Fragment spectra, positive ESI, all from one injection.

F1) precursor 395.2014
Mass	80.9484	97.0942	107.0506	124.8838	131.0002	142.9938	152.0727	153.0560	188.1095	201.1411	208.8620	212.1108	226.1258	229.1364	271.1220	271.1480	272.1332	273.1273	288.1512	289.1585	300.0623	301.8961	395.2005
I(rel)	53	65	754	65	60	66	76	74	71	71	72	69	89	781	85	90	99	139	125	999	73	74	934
ion	-	-	-	-	-	-	-	-	C9H18NOS+	C10H21N2S+	-	C11H18NOS+	C12H20NOS+	C11H21N2OS+	-	C13H23N2O2S+	-	C12H21N2O3S+	-	C13H25N2O3S+	-	-	precursor
Identity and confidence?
Tentative composition C20H31N2O4S+. RT 6.2 min.

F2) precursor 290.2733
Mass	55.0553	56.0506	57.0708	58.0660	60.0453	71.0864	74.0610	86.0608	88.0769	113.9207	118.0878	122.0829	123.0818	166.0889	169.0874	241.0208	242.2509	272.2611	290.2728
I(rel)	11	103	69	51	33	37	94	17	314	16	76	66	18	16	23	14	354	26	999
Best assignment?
By mass alone: 71.0864 C5H11+, 58.0660 C3H8N+. RT 6.1 min.

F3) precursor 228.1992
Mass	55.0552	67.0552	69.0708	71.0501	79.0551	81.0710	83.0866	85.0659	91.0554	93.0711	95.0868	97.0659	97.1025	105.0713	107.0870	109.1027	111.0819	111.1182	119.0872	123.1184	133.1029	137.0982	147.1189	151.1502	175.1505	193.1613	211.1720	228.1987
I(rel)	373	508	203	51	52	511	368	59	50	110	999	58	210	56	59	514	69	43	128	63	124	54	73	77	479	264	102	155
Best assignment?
Mass differences fit NH3 to 211.1720, H2O + NH3 to 193.1613. RT 6.0 min.

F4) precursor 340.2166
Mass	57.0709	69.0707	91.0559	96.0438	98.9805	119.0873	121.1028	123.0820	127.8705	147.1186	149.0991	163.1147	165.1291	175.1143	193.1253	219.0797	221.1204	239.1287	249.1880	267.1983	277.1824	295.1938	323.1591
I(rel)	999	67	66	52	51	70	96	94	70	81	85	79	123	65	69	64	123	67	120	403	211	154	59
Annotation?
Mass differences fit CH3NO to 295.1938. By mass alone: 69.0707 C5H9+. RT 6.1 min.

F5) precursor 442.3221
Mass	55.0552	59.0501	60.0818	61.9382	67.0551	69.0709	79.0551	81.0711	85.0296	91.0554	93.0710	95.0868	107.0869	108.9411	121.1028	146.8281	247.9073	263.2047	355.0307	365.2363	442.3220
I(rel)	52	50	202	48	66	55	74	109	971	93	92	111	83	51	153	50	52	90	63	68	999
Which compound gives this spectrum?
By mass alone: 79.0551 C6H7+, 67.0551 C5H7+. RT 5.9 min.

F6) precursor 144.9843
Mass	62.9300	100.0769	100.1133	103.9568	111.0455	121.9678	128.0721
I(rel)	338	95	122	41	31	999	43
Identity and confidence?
Reads as inorganic or metal-containing ion. RT 5.8 min.

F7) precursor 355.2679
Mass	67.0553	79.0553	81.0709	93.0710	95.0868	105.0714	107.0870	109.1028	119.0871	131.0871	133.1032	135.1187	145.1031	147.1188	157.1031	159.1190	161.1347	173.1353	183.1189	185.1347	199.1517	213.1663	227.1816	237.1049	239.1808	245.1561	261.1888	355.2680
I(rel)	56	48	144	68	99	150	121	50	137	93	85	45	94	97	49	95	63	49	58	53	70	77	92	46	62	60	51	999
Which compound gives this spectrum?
Unassigned. RT 6.2 min.

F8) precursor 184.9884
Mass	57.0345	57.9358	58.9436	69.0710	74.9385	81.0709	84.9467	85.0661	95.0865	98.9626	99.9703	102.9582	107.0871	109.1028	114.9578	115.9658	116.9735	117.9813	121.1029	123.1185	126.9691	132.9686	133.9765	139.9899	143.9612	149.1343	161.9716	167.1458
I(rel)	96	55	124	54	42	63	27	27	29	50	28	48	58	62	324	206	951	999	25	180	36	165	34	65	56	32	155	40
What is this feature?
Reads as inorganic or metal-containing ion. A better scan would help confirm this. RT 5.9 min.

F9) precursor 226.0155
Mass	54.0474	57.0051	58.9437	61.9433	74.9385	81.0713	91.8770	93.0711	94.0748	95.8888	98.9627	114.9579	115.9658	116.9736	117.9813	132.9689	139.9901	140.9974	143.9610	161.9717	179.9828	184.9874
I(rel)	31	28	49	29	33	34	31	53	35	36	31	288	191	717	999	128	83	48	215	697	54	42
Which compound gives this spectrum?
Reads as inorganic or metal-containing ion. RT 5.9 min.

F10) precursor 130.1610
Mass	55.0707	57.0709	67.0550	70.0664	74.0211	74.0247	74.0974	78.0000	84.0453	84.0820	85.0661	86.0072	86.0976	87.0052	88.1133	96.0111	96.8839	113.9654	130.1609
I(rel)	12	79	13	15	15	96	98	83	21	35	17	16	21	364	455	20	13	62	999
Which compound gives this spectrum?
Mass differences fit C3H6 to 88.1133, C4H8 to 74.0974. RT 6.0 min.

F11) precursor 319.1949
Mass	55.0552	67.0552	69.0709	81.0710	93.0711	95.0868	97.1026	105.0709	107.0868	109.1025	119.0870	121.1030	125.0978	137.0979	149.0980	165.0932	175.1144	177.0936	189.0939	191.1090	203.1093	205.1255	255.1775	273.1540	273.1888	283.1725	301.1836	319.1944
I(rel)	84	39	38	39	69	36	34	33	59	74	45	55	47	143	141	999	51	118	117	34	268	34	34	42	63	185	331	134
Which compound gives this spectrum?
Mass differences fit H2O to 301.1836, 2 H2O to 283.1725. RT 6.2 min.

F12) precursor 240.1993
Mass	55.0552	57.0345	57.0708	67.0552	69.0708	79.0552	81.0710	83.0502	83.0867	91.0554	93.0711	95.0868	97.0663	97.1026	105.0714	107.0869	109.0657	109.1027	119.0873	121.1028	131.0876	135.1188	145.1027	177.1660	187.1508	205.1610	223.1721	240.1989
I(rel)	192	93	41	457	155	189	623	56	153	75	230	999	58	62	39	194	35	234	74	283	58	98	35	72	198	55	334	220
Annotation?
Mass differences fit NH3 to 223.1721. RT 6.1 min.

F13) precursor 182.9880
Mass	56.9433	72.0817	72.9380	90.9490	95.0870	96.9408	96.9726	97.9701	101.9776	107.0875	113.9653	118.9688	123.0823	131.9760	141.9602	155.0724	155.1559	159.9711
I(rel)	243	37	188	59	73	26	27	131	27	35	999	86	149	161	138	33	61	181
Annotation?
Reads as inorganic or metal-containing ion. RT 5.9 min.

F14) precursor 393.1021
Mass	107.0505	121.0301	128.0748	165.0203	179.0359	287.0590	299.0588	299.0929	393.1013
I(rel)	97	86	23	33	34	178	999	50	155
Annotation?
Formula candidates: C19H19ClFN2O4+ (score 0.36, explains 100%). RT 6.2 min.

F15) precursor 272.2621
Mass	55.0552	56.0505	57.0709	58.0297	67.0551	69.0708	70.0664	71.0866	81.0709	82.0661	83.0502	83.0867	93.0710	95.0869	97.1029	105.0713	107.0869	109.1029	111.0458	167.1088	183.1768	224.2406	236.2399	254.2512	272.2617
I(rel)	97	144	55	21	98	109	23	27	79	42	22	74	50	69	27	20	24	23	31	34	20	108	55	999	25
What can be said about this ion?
Mass differences fit H2O to 254.2512. By mass alone: 67.0551 C5H7+. RT 6.2 min.

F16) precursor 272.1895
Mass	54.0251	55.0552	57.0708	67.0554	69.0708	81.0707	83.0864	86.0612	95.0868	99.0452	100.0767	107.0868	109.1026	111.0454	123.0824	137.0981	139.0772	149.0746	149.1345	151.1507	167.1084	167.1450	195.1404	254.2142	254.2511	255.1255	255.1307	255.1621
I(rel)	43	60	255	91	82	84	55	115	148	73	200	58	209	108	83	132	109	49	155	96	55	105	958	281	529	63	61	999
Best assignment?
Mass differences fit NH3 to 255.1621. By mass alone: 81.0707 C6H9+, 69.0708 C5H9+. RT 6.1 min.

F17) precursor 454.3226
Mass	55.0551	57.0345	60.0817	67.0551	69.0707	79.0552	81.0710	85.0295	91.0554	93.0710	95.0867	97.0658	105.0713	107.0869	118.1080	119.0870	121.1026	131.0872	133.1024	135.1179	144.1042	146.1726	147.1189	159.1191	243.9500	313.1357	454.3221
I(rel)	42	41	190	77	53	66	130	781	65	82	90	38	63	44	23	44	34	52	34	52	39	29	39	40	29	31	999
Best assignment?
By mass alone: 69.0707 C5H9+, 67.0551 C5H7+, 55.0551 C4H7+. RT 5.9 min.

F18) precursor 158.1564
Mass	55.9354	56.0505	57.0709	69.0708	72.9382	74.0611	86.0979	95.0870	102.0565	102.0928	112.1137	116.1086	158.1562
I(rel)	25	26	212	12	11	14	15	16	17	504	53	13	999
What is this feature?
Mass differences fit C2H6O to 112.1137, C4H8 to 102.0928. RT 6.1 min.

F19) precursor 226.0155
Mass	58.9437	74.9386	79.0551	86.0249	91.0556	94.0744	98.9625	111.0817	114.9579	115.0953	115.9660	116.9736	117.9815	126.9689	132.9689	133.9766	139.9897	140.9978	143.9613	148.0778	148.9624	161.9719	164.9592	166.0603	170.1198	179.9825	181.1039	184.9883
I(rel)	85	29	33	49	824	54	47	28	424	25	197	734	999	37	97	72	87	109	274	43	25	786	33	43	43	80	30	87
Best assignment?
Reads as inorganic or metal-containing ion. RT 6.3 min.

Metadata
Sample origin: Mus musculus
Acquired on: Q Exactive
Study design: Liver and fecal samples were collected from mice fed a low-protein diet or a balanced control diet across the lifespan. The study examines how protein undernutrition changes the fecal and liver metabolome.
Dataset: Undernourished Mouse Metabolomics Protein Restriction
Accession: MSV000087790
